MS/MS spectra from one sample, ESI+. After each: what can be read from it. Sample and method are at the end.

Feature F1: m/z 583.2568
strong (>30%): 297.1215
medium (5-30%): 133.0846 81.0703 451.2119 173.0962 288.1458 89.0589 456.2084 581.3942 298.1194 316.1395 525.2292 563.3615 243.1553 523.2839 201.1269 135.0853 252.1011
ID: Neutral losses: C5H8O4 to 451.2119. Low-mass fragments fit 89.0589 C4H9O2+, 81.0703 C6H9+. RT = 286 s

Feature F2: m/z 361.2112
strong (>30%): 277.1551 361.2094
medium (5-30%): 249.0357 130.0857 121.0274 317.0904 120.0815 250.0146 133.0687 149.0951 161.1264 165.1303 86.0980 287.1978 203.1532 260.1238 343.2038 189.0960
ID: C20H29N2O4+; most likely C20H28N2O4 as [M+H]+. No structure assigned. Confidence 0.83. RT = 262 s.
Assigned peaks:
- 361.2094: C20H29N2O4+ (precursor)
- 277.1551: C15H21N2O3+ (loss of C5H8O)
- 203.1532: C13H19N2+
- 149.0951: C10H13O+
- 130.0857: C6H12NO2+
- 121.0274: C7H5O2+

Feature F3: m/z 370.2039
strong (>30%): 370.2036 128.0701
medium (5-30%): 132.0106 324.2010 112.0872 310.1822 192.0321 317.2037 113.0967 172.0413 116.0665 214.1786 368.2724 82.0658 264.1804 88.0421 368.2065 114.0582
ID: Ion formula probably C19H32NO4S+. This scan alone may not settle the call. Confidence 0.79. RT = 282 s.
Assigned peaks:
- 370.2036: C19H32NO4S+ (precursor)
- 310.1822: C17H28NO2S+ (loss of C2H4O2)
- 214.1786: C12H24NO2+
- 192.0321: C6H10NO4S+
- 172.0413: C7H10NO2S+
- 132.0106: C4H6NO2S+
- 128.0701: C6H10NO2+
- 113.0967: C7H13O+
- 82.0658: C5H8N+

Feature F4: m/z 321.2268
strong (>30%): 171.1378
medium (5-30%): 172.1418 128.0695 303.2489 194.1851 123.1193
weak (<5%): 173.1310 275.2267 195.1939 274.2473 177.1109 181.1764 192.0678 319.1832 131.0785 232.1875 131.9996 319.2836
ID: [M+H]+ of C16H32O6, probably 2-[2-[2-(2-hydroxyethoxy)ethoxy]ethoxy]ethyl octanoate, CCCCCCCC(=O)OCCOCCOCCOCCO. Class: Fatty Acyls. This scan alone may not settle the call. Confidence 0.74. RT = 290 s.
Assigned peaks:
- 173.1310: C13H17+
- 171.1378: C10H19O2+ from *CCOC(=O)CCCCCCC
Ranked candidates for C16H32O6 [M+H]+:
- 2-[2-[2-(2-hydroxyethoxy)ethoxy]ethoxy]ethyl octanoate, CCCCCCCC(=O)OCCOCCOCCOCCO, p=0.74
- not listed, p=0.26

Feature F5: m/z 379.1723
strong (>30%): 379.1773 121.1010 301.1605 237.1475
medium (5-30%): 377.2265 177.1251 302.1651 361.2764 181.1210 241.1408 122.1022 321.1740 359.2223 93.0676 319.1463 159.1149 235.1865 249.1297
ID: Low-mass fragments fit 121.1010 C9H13+. RT = 275 s

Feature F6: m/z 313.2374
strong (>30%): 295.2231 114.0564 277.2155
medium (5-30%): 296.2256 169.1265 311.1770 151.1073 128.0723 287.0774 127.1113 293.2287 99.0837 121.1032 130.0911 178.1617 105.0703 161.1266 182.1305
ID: Ion formula probably C18H33O4+. RT = 274 s

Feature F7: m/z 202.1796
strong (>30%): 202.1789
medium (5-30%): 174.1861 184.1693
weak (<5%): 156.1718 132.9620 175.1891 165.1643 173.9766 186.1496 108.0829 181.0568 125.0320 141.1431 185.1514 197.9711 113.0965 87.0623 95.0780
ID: Ion formula C11H24NO2+; adduct and structure open. This scan alone may not settle the call. RT = 261 s

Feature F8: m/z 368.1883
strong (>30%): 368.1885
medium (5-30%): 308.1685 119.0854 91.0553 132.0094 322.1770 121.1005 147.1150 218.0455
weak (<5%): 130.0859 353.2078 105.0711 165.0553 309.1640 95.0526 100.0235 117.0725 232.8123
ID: Ion formula C19H30NO4S+; adduct and structure open. This scan alone may not settle the call. RT = 267 s

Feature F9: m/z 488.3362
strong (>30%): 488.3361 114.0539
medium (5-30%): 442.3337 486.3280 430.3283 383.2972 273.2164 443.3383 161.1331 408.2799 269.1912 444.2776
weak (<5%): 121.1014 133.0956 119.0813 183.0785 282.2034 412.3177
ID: Ion formula probably C29H46NO5+. Confidence 0.59. RT = 264 s.
Assigned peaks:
- 488.3361: C29H46NO5+ (precursor)
- 430.3283: C27H44NO3+ (loss of C2H2O2)
- 121.1014: C9H13+
- 114.0539: C5H8NO2+

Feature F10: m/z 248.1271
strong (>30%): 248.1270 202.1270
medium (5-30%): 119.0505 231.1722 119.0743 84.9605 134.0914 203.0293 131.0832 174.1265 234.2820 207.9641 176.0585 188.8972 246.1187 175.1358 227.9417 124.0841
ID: Ion formula probably C14H18NO3+. This scan alone may not settle the call. RT = 264 s

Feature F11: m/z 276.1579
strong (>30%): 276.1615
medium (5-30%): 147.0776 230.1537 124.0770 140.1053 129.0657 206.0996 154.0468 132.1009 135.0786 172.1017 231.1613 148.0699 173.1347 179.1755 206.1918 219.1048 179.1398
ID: No confident match or formula. RT = 273 s

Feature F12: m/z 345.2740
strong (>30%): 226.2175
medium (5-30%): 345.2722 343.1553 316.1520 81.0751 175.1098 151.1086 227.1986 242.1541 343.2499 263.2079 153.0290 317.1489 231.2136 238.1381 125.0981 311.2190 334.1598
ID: Ion formula probably C18H37N2O4+. This scan alone may not settle the call. RT = 275 s

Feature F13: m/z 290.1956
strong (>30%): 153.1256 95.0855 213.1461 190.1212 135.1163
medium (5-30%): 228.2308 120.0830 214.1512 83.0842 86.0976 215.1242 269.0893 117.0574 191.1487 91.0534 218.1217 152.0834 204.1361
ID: Ion formula probably C14H28NO5+. Much of the strong signal is not assigned to this ion. RT = 260 s

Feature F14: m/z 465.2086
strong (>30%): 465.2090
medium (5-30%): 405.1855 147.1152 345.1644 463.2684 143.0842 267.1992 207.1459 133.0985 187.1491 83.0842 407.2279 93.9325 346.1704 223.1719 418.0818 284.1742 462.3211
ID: Ion formula probably C22H34NaO9+. RT = 287 s

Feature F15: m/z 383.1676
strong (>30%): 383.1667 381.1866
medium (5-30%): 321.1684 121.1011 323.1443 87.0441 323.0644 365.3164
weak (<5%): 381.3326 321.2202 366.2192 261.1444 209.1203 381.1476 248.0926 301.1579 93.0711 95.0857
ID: Ion formula probably C17H28NaO8+. This scan alone may not settle the call. RT = 278 s

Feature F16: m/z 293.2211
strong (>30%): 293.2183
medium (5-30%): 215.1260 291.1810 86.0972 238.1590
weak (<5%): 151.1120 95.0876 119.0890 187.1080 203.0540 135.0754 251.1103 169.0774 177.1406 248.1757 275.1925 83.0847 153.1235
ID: Ion formula probably C15H30N2NaO2+. This ion alone may not settle the call. RT = 268 s

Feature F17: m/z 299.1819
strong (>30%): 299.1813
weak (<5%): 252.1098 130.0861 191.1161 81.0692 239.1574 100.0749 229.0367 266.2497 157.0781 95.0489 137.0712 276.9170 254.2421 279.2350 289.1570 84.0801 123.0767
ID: Low-mass fragments fit 95.0489 C6H7O+, 84.0801 C5H10N+, 81.0692 C6H9+. Often a marker: 84.0801 (lysine or pipecolate immonium); isomers are possible. RT = 288 s

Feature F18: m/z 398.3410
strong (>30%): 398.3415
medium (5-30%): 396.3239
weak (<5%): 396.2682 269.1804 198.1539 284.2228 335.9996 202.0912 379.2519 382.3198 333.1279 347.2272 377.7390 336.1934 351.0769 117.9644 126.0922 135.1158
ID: Ion formula probably C27H44NO+. RT = 262 s

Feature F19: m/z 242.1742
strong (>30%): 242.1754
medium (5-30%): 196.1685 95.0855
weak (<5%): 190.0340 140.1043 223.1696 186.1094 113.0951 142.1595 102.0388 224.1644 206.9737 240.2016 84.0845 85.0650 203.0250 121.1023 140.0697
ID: C13H24NO3+; most likely C13H23NO3 as [M+H]+. No structure assigned. Confidence 0.77. RT = 272 s.
Assigned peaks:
- 242.1754: C13H24NO3+ (precursor)
- 224.1644: C13H22NO2+ (loss of H2O)
- 196.1685: C12H22NO+ (loss of CH2O2)
- 142.1595: C9H20N+
- 140.0697: C7H10NO2+
- 113.0951: C7H13O+
- 95.0855: C7H11+
- 85.0650: C5H9O+

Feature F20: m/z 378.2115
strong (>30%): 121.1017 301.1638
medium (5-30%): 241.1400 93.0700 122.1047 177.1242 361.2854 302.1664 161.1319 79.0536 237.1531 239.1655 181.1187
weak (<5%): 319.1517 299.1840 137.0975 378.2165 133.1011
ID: C17H32NO8+; most likely C17H28O8 as [M+NH4]+. No structure assigned. This scan alone may not settle the call. Confidence 0.75. RT = 277 s.
Assigned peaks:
- 301.1638: C15H25O6+ (loss of C2H7NO2)
- 299.1840: C16H27O5+ (loss of CH5NO3)
- 161.1319: C12H17+
- 121.1017: C9H13+
- 93.0700: C7H9+
- 79.0536: C6H7+

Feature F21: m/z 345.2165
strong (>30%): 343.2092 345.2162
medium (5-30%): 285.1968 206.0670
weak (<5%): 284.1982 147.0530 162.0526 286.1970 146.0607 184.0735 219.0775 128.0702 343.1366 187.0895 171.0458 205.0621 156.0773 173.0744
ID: Ion formula probably C20H29N2O3+. This scan alone may not settle the call. Much of the strong signal is not assigned to this ion. RT = 290 s

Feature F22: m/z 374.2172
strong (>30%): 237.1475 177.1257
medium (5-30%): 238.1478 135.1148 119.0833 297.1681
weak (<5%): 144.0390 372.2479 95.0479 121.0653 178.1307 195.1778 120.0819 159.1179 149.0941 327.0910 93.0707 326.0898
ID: Ion formula C18H32NO7+; adduct and structure open. This scan alone may not settle the call. Confidence 0.92. RT = 276 s.
Assigned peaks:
- 297.1681: C16H25O5+ (loss of C2H7NO2)
- 237.1475: C14H21O3+
- 121.0653: C8H9O+
- 95.0479: C6H7O+

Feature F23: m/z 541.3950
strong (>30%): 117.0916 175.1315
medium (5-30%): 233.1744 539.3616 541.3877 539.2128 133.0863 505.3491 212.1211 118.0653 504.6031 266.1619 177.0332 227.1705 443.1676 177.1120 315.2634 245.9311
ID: [M+H]+ of C27H56O10, probably PPG (9), CC(O)COC(C)COC(C)COC(C)COC(C)COC(C)COC(C)COC(C)COC(C)CO. Confidence 0.83. RT = 282 s.
Assigned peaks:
- 541.3877: C27H57O10+ (precursor)
- 233.1744: C12H25O4+
- 177.1120: C8H17O4+
- 175.1315: C9H19O3+
- 133.0863: C6H13O3+
- 117.0916: C6H13O2+
Ranked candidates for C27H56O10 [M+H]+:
- PPG (9), CC(O)COC(C)COC(C)COC(C)COC(C)COC(C)COC(C)COC(C)COC(C)CO, p=0.83
- not listed, p=0.17

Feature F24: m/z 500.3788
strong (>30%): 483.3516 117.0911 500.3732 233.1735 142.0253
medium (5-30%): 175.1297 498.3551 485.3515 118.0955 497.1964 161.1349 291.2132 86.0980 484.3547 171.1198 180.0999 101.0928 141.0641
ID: Neutral losses: NH3 to 483.3516. Low-mass fragments fit 117.0911 C6H13O2+. RT = 262 s

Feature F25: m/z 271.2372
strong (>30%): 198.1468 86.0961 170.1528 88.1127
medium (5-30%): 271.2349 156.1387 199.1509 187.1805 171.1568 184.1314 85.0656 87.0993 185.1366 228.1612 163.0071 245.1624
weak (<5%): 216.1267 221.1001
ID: C15H31N2O2+; most likely C15H30N2O2 as [M+H]+. No structure assigned. This scan alone may not settle the call. Confidence 0.82. RT = 267 s.
Assigned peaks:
- 271.2349: C15H31N2O2+ (precursor)
- 187.1805: C10H23N2O+ (loss of C5H8O)
- 170.1528: C10H20NO+
- 156.1387: C9H18NO+
- 88.1127: C5H14N+
- 86.0961: C5H12N+
Ranked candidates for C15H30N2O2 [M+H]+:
- CCCCCCCC(=O)NCCCCCNC(C)=O (in silico), p=0.18
- not listed, p=0.82

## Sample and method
Organism or sample type: Homo sapiens
MS platform: maXis
Study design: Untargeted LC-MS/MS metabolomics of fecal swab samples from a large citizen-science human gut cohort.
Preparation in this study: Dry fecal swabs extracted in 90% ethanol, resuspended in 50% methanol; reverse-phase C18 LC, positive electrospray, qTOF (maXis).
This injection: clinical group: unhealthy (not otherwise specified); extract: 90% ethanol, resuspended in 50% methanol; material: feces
Dataset: AmericanGut3K dataset
